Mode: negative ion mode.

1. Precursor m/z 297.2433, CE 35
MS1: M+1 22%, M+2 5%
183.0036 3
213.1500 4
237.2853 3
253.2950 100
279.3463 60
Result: Ion formula probably C18H33O3-. Much of the strong signal is not assigned to this ion. Eluted at 5936 s.

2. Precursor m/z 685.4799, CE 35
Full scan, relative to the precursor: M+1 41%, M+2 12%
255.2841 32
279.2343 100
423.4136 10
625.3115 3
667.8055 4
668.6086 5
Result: Ion formula probably C38H70O8P-. Eluted at 5954 s.

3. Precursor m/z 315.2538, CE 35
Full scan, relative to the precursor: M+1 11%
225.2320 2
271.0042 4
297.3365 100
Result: Ion formula probably C18H35O4-. Much of the strong signal is not assigned to this ion. Eluted at 5959 s.

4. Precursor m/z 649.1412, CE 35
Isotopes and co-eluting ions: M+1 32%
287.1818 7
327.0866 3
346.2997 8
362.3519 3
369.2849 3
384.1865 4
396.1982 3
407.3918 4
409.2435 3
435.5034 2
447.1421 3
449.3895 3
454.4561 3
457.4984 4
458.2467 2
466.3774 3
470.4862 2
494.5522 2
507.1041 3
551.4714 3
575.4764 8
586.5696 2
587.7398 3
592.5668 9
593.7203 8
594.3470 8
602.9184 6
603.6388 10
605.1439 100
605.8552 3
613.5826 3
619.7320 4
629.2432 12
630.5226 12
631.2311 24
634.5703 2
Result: Ion formula probably C29H29O17-. Eluted at 5965 s.

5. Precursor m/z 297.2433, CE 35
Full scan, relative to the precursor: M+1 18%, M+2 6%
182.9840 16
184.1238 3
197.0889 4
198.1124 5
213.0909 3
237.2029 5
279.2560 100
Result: Ion formula probably C18H33O3-. Much of the strong signal is not assigned to this ion. Eluted at 5975 s.

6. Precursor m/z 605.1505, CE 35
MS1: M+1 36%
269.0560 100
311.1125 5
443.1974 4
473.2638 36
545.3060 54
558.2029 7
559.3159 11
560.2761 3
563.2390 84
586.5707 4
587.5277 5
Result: Ion formula probably C28H29O15-. A better scan would help confirm this. Much of the strong signal is not assigned to this ion. Eluted at 5985 s.

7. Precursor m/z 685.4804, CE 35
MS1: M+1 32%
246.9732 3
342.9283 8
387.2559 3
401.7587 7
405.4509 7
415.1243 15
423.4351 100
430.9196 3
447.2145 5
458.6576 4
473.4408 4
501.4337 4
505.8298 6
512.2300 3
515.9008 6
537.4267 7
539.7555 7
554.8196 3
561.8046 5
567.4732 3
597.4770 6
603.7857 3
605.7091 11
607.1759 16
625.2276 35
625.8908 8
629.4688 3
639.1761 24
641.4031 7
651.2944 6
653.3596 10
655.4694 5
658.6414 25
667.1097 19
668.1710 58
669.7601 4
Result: Composition C38H70O8P-; not identified further. A better scan would help confirm this. Much of the strong signal is not assigned to this ion. Eluted at 5990 s.

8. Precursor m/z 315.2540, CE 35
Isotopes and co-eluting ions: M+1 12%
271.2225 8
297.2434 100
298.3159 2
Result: Mass differences fit H2O to 297.2434. Ion formula probably C18H35O4-. A better scan would help confirm this. Eluted at 6004 s.
Ranked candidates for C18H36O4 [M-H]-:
  9,10-Dihydroxystearic acid, CCCCCCCCC(O)C(O)CCCCCCCC(=O)O 10%
  not listed 90%

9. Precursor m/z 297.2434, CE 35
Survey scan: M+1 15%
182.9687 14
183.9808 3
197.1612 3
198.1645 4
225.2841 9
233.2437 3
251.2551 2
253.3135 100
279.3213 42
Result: Ion formula probably C18H33O3-. Another ion of the same compound would help confirm this. Much of the strong signal is not assigned to this ion. Eluted at 6012 s.

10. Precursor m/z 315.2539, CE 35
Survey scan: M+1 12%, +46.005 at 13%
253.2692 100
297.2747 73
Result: Ion formula probably C18H35O4-. Much of the strong signal is not assigned to this ion. Eluted at 6072 s.

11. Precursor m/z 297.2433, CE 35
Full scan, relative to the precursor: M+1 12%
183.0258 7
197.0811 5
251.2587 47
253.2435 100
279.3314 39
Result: Ion formula probably C18H33O3-. Much of the strong signal is not assigned to this ion. Eluted at 6073 s.

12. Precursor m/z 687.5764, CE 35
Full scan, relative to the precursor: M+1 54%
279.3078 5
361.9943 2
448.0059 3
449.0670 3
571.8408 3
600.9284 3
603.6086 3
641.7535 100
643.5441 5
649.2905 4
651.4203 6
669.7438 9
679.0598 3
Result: Likely inorganic or metal-containing ion. A better scan would help confirm this. Eluted at 6096 s.

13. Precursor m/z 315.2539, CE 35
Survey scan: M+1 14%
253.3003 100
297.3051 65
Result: Ion formula probably C18H35O4-. Much of the strong signal is not assigned to this ion. Eluted at 6113 s.

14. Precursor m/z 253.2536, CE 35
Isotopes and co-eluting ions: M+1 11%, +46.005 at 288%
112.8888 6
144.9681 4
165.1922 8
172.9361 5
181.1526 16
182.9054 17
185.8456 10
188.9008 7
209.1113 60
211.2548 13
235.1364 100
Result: Ion formula probably C17H33O-. Another ion of the same compound would help confirm this. Much of the strong signal is not assigned to this ion. Eluted at 6114 s.

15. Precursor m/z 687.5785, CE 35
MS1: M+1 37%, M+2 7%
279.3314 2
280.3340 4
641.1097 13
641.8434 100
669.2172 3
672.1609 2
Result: Likely inorganic or metal-containing ion. A better scan would help confirm this. Eluted at 6240 s.

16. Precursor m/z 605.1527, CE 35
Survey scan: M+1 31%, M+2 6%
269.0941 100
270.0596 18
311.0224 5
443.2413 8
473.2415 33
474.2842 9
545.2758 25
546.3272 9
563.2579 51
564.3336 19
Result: Ion formula probably C28H29O15-. A better scan would help confirm this. Much of the strong signal is not assigned to this ion. Eluted at 6310 s.

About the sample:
Listed for the study as a whole: Petroselinum crispum, blank sample
MS platform: LTQ-FT (Thermo Fisher Scientific)
Sample: organism: Petroselinum crispum; cultivar: Paramount; tissue: root; treatment: cultivation shelf grown, 15N labeled
Study: LC-MS analysis of parsley
